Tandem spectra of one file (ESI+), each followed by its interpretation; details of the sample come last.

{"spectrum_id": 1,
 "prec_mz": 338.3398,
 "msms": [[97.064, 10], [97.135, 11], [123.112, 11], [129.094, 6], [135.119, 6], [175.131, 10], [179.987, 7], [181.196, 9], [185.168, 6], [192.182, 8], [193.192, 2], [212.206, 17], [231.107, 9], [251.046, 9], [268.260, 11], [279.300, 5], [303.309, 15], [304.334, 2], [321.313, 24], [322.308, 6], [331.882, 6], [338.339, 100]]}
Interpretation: Ion formula probably C22H44NO+. This scan alone may not settle the call. RT = 8.4 min

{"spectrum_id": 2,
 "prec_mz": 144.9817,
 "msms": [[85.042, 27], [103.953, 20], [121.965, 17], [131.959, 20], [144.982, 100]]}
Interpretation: Ion formula probably C2H7ClO3P+. RT = 8.4 min

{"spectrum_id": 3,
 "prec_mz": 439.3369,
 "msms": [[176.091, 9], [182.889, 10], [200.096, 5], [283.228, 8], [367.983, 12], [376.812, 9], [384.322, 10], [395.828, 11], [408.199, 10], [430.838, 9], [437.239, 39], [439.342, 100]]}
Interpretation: Ion formula probably C24H48NaO5+. Another ion of the same compound would help confirm this. RT = 8.3 min

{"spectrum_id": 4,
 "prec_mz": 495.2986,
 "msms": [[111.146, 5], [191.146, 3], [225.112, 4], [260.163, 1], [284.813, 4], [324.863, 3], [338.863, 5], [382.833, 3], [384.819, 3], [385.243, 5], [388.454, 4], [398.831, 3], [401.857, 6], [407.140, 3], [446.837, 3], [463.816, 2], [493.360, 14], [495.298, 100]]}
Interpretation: Composition C29H45NaO3P+; not identified further. Another ion of the same compound would help confirm this. RT = 8.4 min

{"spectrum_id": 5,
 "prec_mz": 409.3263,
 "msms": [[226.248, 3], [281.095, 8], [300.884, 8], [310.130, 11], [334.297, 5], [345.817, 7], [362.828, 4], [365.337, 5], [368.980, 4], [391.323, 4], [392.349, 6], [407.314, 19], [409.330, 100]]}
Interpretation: Precursor loses CO2 to 365.337, C2H5NO2 to 334.297. No confident formula. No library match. RT = 8.3 min

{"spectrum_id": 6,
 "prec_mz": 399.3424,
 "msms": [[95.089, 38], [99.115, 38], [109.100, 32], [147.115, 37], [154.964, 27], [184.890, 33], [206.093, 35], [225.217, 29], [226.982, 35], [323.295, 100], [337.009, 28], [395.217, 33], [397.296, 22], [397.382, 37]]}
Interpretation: Ion formula probably C24H47O4+. This scan alone may not settle the call. RT = 8.3 min

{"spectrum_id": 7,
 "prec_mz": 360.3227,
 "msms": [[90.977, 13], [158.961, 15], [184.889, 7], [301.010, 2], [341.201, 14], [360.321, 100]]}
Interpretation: Composition C22H43NNaO+; not identified further. Another ion of the same compound would help confirm this. RT = 8.4 min

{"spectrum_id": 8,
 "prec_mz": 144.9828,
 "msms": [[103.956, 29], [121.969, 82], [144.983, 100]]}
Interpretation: Composition C5H2N2NaS+; not identified further. This scan alone may not settle the call. Much of the strong signal is not assigned to this ion. RT = 8.4 min

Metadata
Organism: Homo sapiens
Instrument: maXis
Study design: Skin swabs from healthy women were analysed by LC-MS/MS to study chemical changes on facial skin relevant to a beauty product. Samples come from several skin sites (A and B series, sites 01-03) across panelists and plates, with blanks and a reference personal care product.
Clinical group: healthy
Method: C18 reverse phase, ESI positive, maXis
Material: facial skin swab
Extract: ethanol-water 1:1
Dataset: Shiseido skin samples
